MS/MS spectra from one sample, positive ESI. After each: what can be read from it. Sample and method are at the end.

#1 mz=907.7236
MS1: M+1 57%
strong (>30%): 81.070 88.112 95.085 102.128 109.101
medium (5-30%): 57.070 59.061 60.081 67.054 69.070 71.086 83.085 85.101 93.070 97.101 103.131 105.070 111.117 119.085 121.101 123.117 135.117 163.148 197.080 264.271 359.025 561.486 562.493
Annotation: Low-mass fragments fit 163.148 C12H19+, 135.117 C10H15+, 123.117 C9H15+, 121.101 C9H13+, 119.085 C9H11+, 111.117 C8H15+, 109.101 C8H13+, 105.070 C8H9+, 102.128 C6H16N+, 97.101 C7H13+, 95.085 C7H11+, 93.070 C7H9+, 88.112 C5H14N+, 85.101 C6H13+, 83.085 C6H11+, 81.070 C6H9+, 71.086 C5H11+, 69.070 C5H9+, 67.054 C5H7+, 60.081 C3H10N+, 59.061 C2H7N2+, 57.070 C4H9+. RT = 23.5 min Collision energy 27.5.

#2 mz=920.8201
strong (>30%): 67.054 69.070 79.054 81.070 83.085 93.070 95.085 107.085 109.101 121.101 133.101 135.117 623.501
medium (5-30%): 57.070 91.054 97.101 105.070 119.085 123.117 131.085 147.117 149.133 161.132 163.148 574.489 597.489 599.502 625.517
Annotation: Low-mass fragments fit 163.148 C12H19+, 161.132 C12H17+, 149.133 C11H17+, 147.117 C11H15+, 135.117 C10H15+, 133.101 C10H13+, 131.085 C10H11+, 123.117 C9H15+, 121.101 C9H13+, 119.085 C9H11+, 109.101 C8H13+, 107.085 C8H11+, 105.070 C8H9+, 97.101 C7H13+, 95.085 C7H11+, 93.070 C7H9+, 91.054 C7H7+, 83.085 C6H11+, 81.070 C6H9+, 79.054 C6H7+, 69.070 C5H9+, 67.054 C5H7+, 57.070 C4H9+. Often a marker: 91.054 (benzyl or tropylium); isomers are possible. The spectrum may be mixed. RT = 23.5 min Collision energy 27.5.

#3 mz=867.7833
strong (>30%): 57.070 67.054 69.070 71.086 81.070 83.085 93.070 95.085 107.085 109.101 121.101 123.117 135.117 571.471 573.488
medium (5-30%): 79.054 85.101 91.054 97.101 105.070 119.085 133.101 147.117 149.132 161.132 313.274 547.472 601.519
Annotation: Low-mass fragments fit 161.132 C12H17+, 149.132 C11H17+, 147.117 C11H15+, 135.117 C10H15+, 133.101 C10H13+, 123.117 C9H15+, 121.101 C9H13+, 119.085 C9H11+, 109.101 C8H13+, 107.085 C8H11+, 105.070 C8H9+, 97.101 C7H13+, 95.085 C7H11+, 93.070 C7H9+, 91.054 C7H7+, 85.101 C6H13+, 83.085 C6H11+, 81.070 C6H9+, 79.054 C6H7+, 71.086 C5H11+, 69.070 C5H9+, 67.054 C5H7+, 57.070 C4H9+. Often a marker: 91.054 (benzyl or tropylium); isomers are possible. The spectrum may be mixed. RT = 23.5 min Collision energy 27.5.

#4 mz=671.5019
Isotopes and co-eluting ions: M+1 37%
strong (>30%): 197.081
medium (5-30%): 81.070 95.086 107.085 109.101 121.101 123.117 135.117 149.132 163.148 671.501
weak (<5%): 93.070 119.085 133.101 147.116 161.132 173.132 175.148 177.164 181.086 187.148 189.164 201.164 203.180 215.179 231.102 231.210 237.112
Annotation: Candidate ion formulas, none certain: C45H67O4+ (100% of fragment height). If right, neutral C45H66O4, [M+H]+. Under C45H67O4+: assigned ions: 237.112 C13H17O4+, 203.180 C15H23+, 197.081 C10H13O4+, 189.164 C14H21+, 163.148 C12H19+, 161.132 C12H17+, 149.132 C11H17+, 147.116 C11H15+, 135.117 C10H15+, 123.117 C9H15+, 121.101 C9H13+, 109.101 C8H13+, 107.085 C8H11+, 95.086 C7H11+, 81.070 C6H9+. RT = 23.6 min Collision energy 27.5.

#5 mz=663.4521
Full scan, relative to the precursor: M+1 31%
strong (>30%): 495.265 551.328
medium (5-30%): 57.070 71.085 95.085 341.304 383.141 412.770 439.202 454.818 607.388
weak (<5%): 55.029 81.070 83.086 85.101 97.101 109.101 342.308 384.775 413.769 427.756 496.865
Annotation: Likely Tris(2,4-di-tert-butylphenyl)phosphate, CC(C)(C)c1ccc(OP(=O)(Oc2ccc(C(C)(C)C)cc2C(C)(C)C)Oc2ccc(C(C)(C)C)cc2C(C)(C)C)c(C(C)(C)C)c1 or a close isomer (C42H63O4P, [M+H]+). RT = 23.5 min Collision energy 27.5.
Chance of each structure for C42H63O4P [M+H]+: Tris(2,4-di-tert-butylphenyl)phosphate, CC(C)(C)c1ccc(OP(=O)(Oc2ccc(C(C)(C)C)cc2C(C)(C)C)Oc2ccc(C(C)(C)C)cc2C(C)(C)C)c(C(C)(C)C)c1 (0.38); tris(3,5-ditert-butylphenyl) phosphate, CC(C)(C)c1cc(OP(=O)(Oc2cc(C(C)(C)C)cc(C(C)(C)C)c2)Oc2cc(C(C)(C)C)cc(C(C)(C)C)c2)cc(C(C)(C)C)c1 (0.04); not listed (0.58)
Annotated peaks: m/z 607.388 C38H56O4P+ (loss of C4H8); m/z 551.328 C34H48O4P+; m/z 495.265 C30H40O4P+; m/z 439.202 C26H32O4P+; m/z 383.141 C22H24O4P+; m/z 109.101 C8H13+; m/z 97.101 C7H13+; m/z 95.085 C7H11+; m/z 81.070 C6H9+; m/z 71.085 C5H11+; m/z 57.070 C4H9+

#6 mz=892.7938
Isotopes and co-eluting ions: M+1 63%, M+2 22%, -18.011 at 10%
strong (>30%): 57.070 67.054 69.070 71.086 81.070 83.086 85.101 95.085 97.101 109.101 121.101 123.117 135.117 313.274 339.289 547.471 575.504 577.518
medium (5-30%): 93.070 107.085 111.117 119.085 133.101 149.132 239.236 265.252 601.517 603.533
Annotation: Best ion formula, uncertain: C55H106NO7+. RT = 23.5 min Collision energy 27.5.
Annotated peaks: m/z 603.533 C39H71O4+; m/z 577.518 C37H69O4+; m/z 575.504 C37H67O4+; m/z 547.471 C35H63O4+; m/z 339.289 C21H39O3+; m/z 313.274 C19H37O3+; m/z 265.252 C18H33O+; m/z 239.236 C16H31O+; m/z 149.132 C11H17+; m/z 135.117 C10H15+; m/z 133.101 C10H13+; m/z 123.117 C9H15+; m/z 121.101 C9H13+; m/z 119.085 C9H11+; m/z 111.117 C8H15+; m/z 109.101 C8H13+; m/z 107.085 C8H11+; m/z 97.101 C7H13+; m/z 95.085 C7H11+; m/z 93.070 C7H9+; m/z 85.101 C6H13+; m/z 83.086 C6H11+; m/z 81.070 C6H9+; m/z 71.086 C5H11+; m/z 69.070 C5H9+; m/z 67.054 C5H7+; m/z 57.070 C4H9+

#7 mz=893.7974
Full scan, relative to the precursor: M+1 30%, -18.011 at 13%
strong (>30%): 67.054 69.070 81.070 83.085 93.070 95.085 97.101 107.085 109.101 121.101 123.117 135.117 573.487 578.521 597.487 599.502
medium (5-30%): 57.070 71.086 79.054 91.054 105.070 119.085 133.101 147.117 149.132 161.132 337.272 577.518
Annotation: Best ion formula, uncertain: C55H106NO7+. RT = 23.6 min Collision energy 27.5.

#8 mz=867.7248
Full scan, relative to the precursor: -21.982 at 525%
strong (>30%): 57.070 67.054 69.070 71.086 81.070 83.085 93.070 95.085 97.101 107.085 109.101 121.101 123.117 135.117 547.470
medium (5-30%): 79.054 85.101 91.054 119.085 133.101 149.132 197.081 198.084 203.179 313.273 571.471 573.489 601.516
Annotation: Ion formula C55H96NO6+; adduct and structure open. Likely class: Glycerolipids. What was isolated is the M+1 isotope of that ion. RT = 23.5 min Collision energy 27.5.

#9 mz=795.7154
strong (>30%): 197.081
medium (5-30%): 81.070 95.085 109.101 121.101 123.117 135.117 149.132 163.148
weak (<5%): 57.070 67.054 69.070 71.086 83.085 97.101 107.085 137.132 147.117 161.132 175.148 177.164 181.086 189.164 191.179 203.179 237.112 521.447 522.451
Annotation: Best ion formula, uncertain: C48H95N2O6+. This ion alone may not settle the call. The spectrum may be mixed. RT = 23.6 min Collision energy 27.5.
Annotated peaks: m/z 237.112 C13H17O4+; m/z 197.081 C10H13O4+; m/z 177.164 C13H21+; m/z 163.148 C12H19+; m/z 149.132 C11H17+; m/z 135.117 C10H15+; m/z 123.117 C9H15+; m/z 121.101 C9H13+; m/z 109.101 C8H13+; m/z 107.085 C8H11+; m/z 95.085 C7H11+; m/z 83.085 C6H11+; m/z 81.070 C6H9+; m/z 69.070 C5H9+

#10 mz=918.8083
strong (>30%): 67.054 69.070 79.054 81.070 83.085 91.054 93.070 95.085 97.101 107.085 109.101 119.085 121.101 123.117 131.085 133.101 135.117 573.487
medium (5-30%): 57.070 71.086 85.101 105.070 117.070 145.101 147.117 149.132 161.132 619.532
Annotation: Ion C57H108NO7+, likely [M+NH4]+ of C57H104O7; structure open. The spectrum may be mixed. RT = 23.5 min Collision energy 27.5.
Annotated peaks: m/z 573.487 C37H65O4+; m/z 161.132 C12H17+; m/z 149.132 C11H17+; m/z 147.117 C11H15+; m/z 145.101 C11H13+; m/z 135.117 C10H15+; m/z 133.101 C10H13+; m/z 131.085 C10H11+; m/z 123.117 C9H15+; m/z 121.101 C9H13+; m/z 119.085 C9H11+; m/z 117.070 C9H9+; m/z 109.101 C8H13+; m/z 107.085 C8H11+; m/z 105.070 C8H9+; m/z 97.101 C7H13+; m/z 95.085 C7H11+; m/z 93.070 C7H9+; m/z 91.054 C7H7+; m/z 85.101 C6H13+; m/z 83.085 C6H11+; m/z 81.070 C6H9+; m/z 79.054 C6H7+; m/z 71.086 C5H11+; m/z 69.070 C5H9+; m/z 67.054 C5H7+; m/z 57.070 C4H9+

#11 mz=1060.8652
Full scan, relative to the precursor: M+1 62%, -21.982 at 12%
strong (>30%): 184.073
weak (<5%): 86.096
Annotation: Ion C64H119NO8P+, likely [M+H]+ of C64H118NO8P; structure open. RT = 23.5 min Collision energy 27.5.

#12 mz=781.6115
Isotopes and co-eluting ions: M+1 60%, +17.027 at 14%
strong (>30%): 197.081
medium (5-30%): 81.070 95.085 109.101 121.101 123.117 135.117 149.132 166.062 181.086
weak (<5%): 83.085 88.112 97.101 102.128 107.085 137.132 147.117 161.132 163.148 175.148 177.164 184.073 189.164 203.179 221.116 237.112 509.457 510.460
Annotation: Low-mass fragments fit 149.132 C11H17+, 135.117 C10H15+, 123.117 C9H15+, 121.101 C9H13+, 109.101 C8H13+, 95.085 C7H11+, 81.070 C6H9+. RT = 23.6 min Collision energy 27.5.

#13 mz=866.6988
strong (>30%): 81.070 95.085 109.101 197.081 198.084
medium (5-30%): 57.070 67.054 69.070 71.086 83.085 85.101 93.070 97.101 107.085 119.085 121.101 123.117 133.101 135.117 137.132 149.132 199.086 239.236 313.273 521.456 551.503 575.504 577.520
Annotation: Low-mass fragments fit 149.132 C11H17+, 137.132 C10H17+, 135.117 C10H15+, 133.101 C10H13+, 123.117 C9H15+, 121.101 C9H13+, 119.085 C9H11+, 109.101 C8H13+, 107.085 C8H11+, 97.101 C7H13+, 95.085 C7H11+, 93.070 C7H9+, 85.101 C6H13+, 83.085 C6H11+, 81.070 C6H9+, 71.086 C5H11+, 69.070 C5H9+, 67.054 C5H7+, 57.070 C4H9+. The spectrum may be mixed. RT = 23.5 min Collision energy 27.5.

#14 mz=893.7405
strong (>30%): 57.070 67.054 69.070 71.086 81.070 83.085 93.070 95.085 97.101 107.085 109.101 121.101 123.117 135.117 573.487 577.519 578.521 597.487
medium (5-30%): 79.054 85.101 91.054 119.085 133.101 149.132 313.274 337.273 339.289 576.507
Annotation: Best ion formula, uncertain: C57H98NO6+. The spectrum may be mixed. RT = 23.6 min Collision energy 27.5.

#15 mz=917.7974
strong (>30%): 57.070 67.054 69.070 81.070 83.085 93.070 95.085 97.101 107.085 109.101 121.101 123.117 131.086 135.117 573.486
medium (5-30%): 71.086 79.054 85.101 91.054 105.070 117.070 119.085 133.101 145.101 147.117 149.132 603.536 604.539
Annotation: Best ion formula, uncertain: C57H106NO7+. RT = 23.5 min Collision energy 27.5.

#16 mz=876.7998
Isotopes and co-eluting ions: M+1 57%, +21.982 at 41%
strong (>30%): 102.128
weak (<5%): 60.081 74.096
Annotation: Best ion formula, uncertain: C55H106NO6+. RT = 23.6 min Collision energy 27.5.

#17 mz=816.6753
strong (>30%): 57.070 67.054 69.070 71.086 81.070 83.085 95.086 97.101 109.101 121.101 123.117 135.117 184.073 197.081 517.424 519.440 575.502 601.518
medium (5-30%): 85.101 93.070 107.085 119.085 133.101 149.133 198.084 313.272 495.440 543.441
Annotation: Low-mass fragments fit 149.133 C11H17+, 135.117 C10H15+, 133.101 C10H13+, 123.117 C9H15+, 121.101 C9H13+, 119.085 C9H11+, 109.101 C8H13+, 107.085 C8H11+, 97.101 C7H13+, 95.086 C7H11+, 93.070 C7H9+, 85.101 C6H13+, 83.085 C6H11+, 81.070 C6H9+, 71.086 C5H11+, 69.070 C5H9+, 67.054 C5H7+, 57.070 C4H9+. The spectrum may be mixed. RT = 23.5 min Collision energy 27.5.

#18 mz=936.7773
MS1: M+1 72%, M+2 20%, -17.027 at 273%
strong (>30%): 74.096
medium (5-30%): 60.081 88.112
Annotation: Low-mass fragments fit 88.112 C5H14N+, 74.096 C4H12N+, 60.081 C3H10N+. RT = 23.6 min Collision energy 27.5.

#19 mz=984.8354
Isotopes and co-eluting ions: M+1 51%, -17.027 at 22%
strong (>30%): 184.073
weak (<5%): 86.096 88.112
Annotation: A weak lead: PC 50:1, C58H114NO8P, [M+H]+. RT = 23.5 min Collision energy 27.5.

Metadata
Acquired on: Thermo Q Exactive Orbitrap
Study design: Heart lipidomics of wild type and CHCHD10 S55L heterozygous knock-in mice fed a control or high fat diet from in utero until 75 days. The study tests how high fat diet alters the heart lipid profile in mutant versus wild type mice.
Run type: pooled QC
Method: positive mode
Run details: treatment: High Fat Diet; material: Heart; genotype: CHCHD10 S55L Het
Title: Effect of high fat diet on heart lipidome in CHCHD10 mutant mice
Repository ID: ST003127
